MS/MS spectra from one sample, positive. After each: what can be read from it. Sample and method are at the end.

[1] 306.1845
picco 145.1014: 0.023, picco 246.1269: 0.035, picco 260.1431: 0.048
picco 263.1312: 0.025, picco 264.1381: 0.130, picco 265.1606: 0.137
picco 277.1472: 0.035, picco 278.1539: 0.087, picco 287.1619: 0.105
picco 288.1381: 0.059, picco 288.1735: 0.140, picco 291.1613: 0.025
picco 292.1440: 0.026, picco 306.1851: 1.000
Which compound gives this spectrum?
Mass differences fit H2O to 288.1735, C2H4 to 278.1539, C3H6 to 264.1381, C2H6O to 260.1431. Fragments with one fitting formula: 145.1014 C11H13+. RT 240 s.

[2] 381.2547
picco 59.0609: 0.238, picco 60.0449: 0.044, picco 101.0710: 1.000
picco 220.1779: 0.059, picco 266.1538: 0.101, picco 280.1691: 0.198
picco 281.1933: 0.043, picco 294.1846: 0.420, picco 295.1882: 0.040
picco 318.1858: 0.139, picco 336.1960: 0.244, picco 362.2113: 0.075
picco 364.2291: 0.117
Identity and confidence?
Best ion formula, uncertain: C24H33N2O2+. RT 244 s.
Annotated peaks: 59.0609 C2H7N2+; 60.0449 C2H6NO+; 101.0710 C4H9N2O+; 266.1538 C18H20NO+ (C6H13NO lost); 280.1691 C19H22NO+ (C5H11NO lost); 294.1846 C20H24NO+ (C4H9NO lost); 318.1858 C22H24NO+ (C2H9NO lost); 336.1960 C22H26NO2+ (C2H7N lost); 364.2291 C24H30NO2+ (NH3 lost)

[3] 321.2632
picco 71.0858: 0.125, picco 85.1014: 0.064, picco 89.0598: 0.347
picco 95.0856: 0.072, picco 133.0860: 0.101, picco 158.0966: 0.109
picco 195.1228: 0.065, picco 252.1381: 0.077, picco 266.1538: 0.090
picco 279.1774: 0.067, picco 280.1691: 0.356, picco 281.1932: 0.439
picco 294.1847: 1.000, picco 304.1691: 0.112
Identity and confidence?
Ion C17H37O5+, likely [M+H]+ of C17H36O5; structure open. Some main peaks are unassigned, so the spectrum may be mixed. RT 248 s.

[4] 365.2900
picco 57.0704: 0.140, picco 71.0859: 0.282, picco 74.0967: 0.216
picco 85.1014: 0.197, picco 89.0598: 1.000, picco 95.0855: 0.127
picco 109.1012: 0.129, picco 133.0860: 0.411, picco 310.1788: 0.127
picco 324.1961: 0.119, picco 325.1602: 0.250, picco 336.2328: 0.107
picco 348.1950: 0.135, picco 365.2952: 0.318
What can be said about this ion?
Ion C19H41O6+, likely [M+H]+ of C19H40O6; structure open. Class: Organooxygen compounds. RT 248 s.
Annotated peaks: 57.0704 C4H9+; 71.0859 C5H11+; 85.1014 C6H13+; 89.0598 C4H9O2+; 95.0855 C7H11+; 109.1012 C8H13+; 133.0860 C6H13O3+
Chance of each structure for C19H40O6 [M+H]+: 3,6,9,12,15-Pentaoxatetracosan-1-ol, CCCCCCCCCOCCOCCOCCOCCOCCO 0.29; CCCCCCC(C)COCCOCCOCCOCCOCCO 0.06; CCCCCC(C)CCOCCOCCOCCOCCOCCO 0.05; CCC(C)CCCCCOCCOCCOCCOCCOCCO 0.05; CCCC(C)CCCCOCCOCCOCCOCCOCCO 0.04; something else 0.51

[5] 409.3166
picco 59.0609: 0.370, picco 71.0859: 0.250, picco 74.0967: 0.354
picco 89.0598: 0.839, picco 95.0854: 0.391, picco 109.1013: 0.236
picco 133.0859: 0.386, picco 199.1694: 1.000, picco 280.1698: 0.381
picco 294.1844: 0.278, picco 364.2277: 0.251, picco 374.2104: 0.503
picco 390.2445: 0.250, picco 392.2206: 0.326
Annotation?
Fragments with one fitting formula: 109.1013 C8H13+, 95.0854 C7H11+, 89.0598 C4H9O2+, 74.0967 C4H12N+, 71.0859 C5H11+, 59.0609 C2H7N2+. RT 249 s.

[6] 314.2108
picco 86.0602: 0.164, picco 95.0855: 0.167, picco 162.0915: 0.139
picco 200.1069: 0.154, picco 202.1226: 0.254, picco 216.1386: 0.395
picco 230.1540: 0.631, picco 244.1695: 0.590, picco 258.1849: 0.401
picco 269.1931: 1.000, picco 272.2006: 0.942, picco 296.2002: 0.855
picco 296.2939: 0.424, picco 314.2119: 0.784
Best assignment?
Ion C20H28NO2+, likely [M+H]+ of C20H27NO2; structure open. RT 249 s.
Annotated peaks: 86.0602 C4H8NO+; 95.0855 C7H11+; 162.0915 C10H12NO+ (C10H16O lost); 200.1069 C13H14NO+ (C7H14O lost); 202.1226 C13H16NO+ (C7H12O lost); 216.1386 C14H18NO+ (C6H10O lost); 230.1540 C15H20NO+ (C5H8O lost); 244.1695 C16H22NO+ (C4H6O lost); 258.1849 C17H24NO+ (C3H4O lost); 272.2006 C18H26NO+ (C2H2O lost); 296.2002 C20H26NO+ (H2O lost); 314.2119 C20H28NO2+ precursor

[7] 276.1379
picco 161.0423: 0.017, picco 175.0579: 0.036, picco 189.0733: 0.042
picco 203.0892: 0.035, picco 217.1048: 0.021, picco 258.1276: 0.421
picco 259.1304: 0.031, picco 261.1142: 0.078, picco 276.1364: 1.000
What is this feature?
Mass differences fit H2O to 258.1276. Tentative formulas, best first: C19H18NO+ 0.93. If right, neutral C19H17NO, [M+H]+. RT 252 s.

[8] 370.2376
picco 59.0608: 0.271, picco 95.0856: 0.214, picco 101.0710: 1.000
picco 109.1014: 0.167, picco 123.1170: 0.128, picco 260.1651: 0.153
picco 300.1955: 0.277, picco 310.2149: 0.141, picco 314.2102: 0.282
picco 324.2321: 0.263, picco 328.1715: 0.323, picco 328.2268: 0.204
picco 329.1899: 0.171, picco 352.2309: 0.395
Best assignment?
Mass differences fit C2H2O to 328.2268, CH2O2 to 324.2321. Fragments with one fitting formula: 123.1170 C9H15+, 109.1014 C8H13+, 101.0710 C4H9N2O+, 95.0856 C7H11+, 59.0608 C2H7N2+. RT 253 s.

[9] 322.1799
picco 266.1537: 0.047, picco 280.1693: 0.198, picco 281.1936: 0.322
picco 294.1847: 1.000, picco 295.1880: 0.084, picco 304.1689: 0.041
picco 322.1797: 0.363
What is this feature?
Best ion formula, uncertain: C21H24NO2+. RT 253 s.
Annotated peaks: 266.1537 C18H20NO+ (C3H4O lost); 280.1693 C19H22NO+ (C2H2O lost); 294.1847 C20H24NO+ (CO lost); 304.1689 C21H22NO+ (H2O lost); 322.1797 C21H24NO2+ precursor

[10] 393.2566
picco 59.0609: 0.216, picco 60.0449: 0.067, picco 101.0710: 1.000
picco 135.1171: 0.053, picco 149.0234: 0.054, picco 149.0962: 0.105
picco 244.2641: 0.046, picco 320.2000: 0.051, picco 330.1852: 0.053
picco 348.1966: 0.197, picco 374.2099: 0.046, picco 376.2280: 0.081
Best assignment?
Fragments with one fitting formula: 135.1171 C10H15+, 101.0710 C4H9N2O+, 60.0449 C2H6NO+, 59.0609 C2H7N2+. RT 258 s.

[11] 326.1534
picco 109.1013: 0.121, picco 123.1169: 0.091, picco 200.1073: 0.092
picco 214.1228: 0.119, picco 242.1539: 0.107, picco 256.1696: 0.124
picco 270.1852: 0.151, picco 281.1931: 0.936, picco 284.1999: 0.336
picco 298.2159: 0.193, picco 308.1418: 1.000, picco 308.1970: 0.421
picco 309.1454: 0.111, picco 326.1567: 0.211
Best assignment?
Mass differences fit H2O to 308.1418. Fragments with one fitting formula: 123.1169 C9H15+, 109.1013 C8H13+. RT 258 s.

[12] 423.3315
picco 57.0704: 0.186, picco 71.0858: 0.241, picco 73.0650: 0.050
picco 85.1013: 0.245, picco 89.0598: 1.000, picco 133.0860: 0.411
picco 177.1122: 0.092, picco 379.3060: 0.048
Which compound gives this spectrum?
Tentatively CCCCCCCCCCOCCOCCOCCOCCOCCOCCO or a related isomer (C22H46O7, [M+H]+). Class: Organooxygen compounds. RT 264 s.
Annotated peaks: 57.0704 C4H9+; 71.0858 C5H11+; 73.0650 C4H9O+; 85.1013 C6H13+; 89.0598 C4H9O2+; 133.0860 C6H13O3+; 177.1122 C8H17O4+; 379.3060 C20H43O6+ (C2H4O lost)
Chance of each structure for C22H46O7 [M+H]+: CCCCCCCCCCOCCOCCOCCOCCOCCOCCO 0.60; something else 0.40

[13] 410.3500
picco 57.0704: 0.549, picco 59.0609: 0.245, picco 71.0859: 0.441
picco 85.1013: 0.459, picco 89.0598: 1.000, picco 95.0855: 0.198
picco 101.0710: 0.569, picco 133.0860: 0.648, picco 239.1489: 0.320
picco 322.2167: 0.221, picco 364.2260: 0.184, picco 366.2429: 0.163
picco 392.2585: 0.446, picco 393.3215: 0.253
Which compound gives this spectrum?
Best ion formula, uncertain: C21H48NO6+. A better scan would help confirm this. RT 268 s.
Annotated peaks: 57.0704 C4H9+; 71.0859 C5H11+; 85.1013 C6H13+; 95.0855 C7H11+; 239.1489 C10H23O6+ (C11H25N lost); 393.3215 C21H45O6+ (NH3 lost)
Chance of each structure for C21H44O6 [M+NH4]+: 2-[2-[2-[2-(2-undecoxyethoxy)ethoxy]ethoxy]ethoxy]ethanol, CCCCCCCCCCCOCCOCCOCCOCCOCCO 0.35; something else 0.65

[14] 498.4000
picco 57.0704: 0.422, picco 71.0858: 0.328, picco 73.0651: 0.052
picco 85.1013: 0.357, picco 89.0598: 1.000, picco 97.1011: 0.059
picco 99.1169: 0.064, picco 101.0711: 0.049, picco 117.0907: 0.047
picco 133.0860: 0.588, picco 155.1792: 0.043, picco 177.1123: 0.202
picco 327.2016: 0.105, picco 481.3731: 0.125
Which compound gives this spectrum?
Tentatively CCCCCCCCCCCOCCOCCOCCOCCOCCOCCOCCO or a related isomer (C25H52O8, [M+NH4]+). Class: Organooxygen compounds. RT 270 s.
Annotated peaks: 57.0704 C4H9+; 71.0858 C5H11+; 73.0651 C4H9O+; 85.1013 C6H13+; 89.0598 C4H9O2+; 97.1011 C7H13+; 99.1169 C7H15+; 117.0907 C6H13O2+; 133.0860 C6H13O3+; 155.1792 C11H23+; 177.1123 C8H17O4+; 327.2016 C14H31O8+ (C11H25N lost); 481.3731 C25H53O8+ (NH3 lost)
Chance of each structure for C25H52O8 [M+NH4]+: CCCCCCCCCCOCC(C)OCCOCCOCCOCCOCCOCCO 0.30; CCCCCCCCCCCOCCOCCOCCOCCOCCOCCOCCO 0.12; something else 0.58

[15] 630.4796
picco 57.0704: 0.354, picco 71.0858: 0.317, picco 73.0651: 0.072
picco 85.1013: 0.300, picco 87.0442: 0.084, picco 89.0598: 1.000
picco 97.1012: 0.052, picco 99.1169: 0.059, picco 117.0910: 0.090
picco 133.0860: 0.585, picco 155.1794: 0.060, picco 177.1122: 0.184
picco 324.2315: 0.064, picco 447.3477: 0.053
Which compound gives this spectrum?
Tentatively CCCCCCCCCCCOCCOCCOCCOCCOCCOCCOCCOCCOCCOCCO or a related isomer (C31H64O11, [M+NH4]+). Class: Organooxygen compounds. RT 270 s.
Annotated peaks: 57.0704 C4H9+; 71.0858 C5H11+; 73.0651 C4H9O+; 85.1013 C6H13+; 87.0442 C4H7O2+; 89.0598 C4H9O2+; 97.1012 C7H13+; 99.1169 C7H15+; 117.0910 C6H13O2+; 133.0860 C6H13O3+; 155.1794 C11H23+; 177.1122 C8H17O4+; 324.2315 C22H30NO+
Chance of each structure for C31H64O11 [M+NH4]+: CCCCCCCCCCCOCCOCCOCCOCCOCCOCCOCCOCCOCCOCCO 0.59; something else 0.41

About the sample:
Source given for the study: environmental samples
Acquired on: Q Exactive
Preparation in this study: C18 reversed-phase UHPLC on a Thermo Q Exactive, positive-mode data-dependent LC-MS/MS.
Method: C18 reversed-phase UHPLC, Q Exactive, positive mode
Dataset: EMP 500 Metabolomics
